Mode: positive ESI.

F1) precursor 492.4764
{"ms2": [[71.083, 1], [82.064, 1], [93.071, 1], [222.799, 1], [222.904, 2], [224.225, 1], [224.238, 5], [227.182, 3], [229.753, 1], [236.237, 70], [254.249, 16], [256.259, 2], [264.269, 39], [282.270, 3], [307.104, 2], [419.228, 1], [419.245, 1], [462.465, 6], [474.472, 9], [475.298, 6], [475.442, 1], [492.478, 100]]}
Best ion formula, uncertain: C32H62NO2+. Class: Sphingolipids. This scan alone may not settle the call. Retention time: 6.3 min.
Fragment ions: 492.478: precursor; 264.269: C18H34N+; 254.249: C16H32NO+; 236.237: C16H30N+; 224.238: C15H30N+

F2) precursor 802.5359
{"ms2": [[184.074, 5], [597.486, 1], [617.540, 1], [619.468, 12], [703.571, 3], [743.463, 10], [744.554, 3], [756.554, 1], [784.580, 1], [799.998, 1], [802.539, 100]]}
Probably PC 36:5, C44H78NO8P, as [M+Na]+. Retention time: 5.9 min.
Fragment ions: 802.539: precursor; 743.463: C41H69NaO8P+ (C3H9N lost)

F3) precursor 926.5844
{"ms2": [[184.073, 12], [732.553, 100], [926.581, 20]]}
Best ion formula, uncertain: C51H86NNaO10P+. This ion alone may not settle the call. Retention time: 6.2 min.

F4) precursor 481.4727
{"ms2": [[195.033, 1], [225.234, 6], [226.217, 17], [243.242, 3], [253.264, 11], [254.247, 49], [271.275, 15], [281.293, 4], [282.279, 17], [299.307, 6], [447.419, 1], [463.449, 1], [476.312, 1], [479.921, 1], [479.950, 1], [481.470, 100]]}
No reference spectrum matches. Candidate ion formulas, none certain: C30H61N2O2+, score 0.87. Top candidate: [M+H]+ of C30H60N2O2. If C30H61N2O2+: fragments: 299.307 C18H39N2O+, 282.279 C18H36NO+, 271.275 C16H35N2O+, 254.247 C16H32NO+, 253.264 C16H33N2+, 243.242 C14H31N2O+, 226.217 C14H28NO+, 225.234 C14H29N2+. Retention time: 5.9 min.

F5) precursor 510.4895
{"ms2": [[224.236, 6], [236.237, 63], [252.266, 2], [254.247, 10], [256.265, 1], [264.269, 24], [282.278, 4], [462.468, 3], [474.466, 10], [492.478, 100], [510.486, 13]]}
Tentatively the lipid Cer 32:1;O2 (C32H63NO3, [M+H]+). Retention time: 6.3 min.
Fragment ions: 510.486: precursor; 492.478: C32H62NO2+ (H2O lost); 474.466: C32H60NO+ (2 H2O lost); 264.269: C18H34N+; 236.237: C16H30N+; 224.236: C15H30N+

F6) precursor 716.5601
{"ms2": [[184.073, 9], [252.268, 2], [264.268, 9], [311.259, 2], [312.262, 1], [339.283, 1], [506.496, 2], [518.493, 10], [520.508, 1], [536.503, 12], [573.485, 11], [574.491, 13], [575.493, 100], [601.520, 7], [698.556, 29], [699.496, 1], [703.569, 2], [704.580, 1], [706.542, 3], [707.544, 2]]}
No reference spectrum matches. Candidate ion formulas, none certain: C47H74NO4+, score 0.27. Retention time: 6.1 min.

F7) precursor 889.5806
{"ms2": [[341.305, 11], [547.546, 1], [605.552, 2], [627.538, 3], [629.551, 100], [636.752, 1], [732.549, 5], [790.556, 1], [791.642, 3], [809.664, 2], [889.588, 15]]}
Ion C47H86O13P+, likely [M+H]+ of C47H85O13P; structure open. Class: Glycerophospholipids. Retention time: 6.3 min.
Fragment ions: 889.588: precursor; 629.551: C41H73O4+; 341.305: C21H41O3+

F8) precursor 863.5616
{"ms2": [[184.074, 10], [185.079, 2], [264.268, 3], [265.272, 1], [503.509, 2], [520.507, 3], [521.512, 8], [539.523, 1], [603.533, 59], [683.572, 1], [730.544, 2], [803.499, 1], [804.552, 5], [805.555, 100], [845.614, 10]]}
Tentatively the lipid PI 36:2 (C45H83O13P, [M+H]+). This ion alone may not settle the call. Retention time: 5.8 min.
Fragment ions: 805.555: C43H82O11P+ (C2H2O2 lost); 603.533: C39H71O4+; 521.512: C38H65+; 184.074: C9H12O4+•

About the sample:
Species: Homo sapiens
Run details: strain: HepG2; method: positive mode QTOF; material: cultured liver cells
Study: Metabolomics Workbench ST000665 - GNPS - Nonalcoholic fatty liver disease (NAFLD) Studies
